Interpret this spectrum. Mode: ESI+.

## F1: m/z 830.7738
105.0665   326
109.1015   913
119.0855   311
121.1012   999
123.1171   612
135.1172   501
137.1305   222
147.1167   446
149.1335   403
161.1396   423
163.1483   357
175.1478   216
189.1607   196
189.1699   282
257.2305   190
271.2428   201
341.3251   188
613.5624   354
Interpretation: A weak lead: CE 30:4, C57H96O2, [M+NH4]+. This scan alone may not settle the call. (p = 0.69). tR 9.4 min. Energy setting: 20.
Peak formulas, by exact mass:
  109.1015 C8H13+
  119.0855 C9H11+
  123.1171 C9H15+
  135.1172 C10H15+
  147.1167 C11H15+
  163.1483 C12H19+
  175.1478 C13H19+
  271.2428 C20H31+

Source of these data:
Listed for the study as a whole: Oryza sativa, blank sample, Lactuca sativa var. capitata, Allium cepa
Mass spectrometer: Waters Xevo G2 Q-Tof
Sample metadata: growth med: soil (promix and vermiculite); organism: Allium fistulosum; tissue: leaf, stem; cultivar: White star
Project: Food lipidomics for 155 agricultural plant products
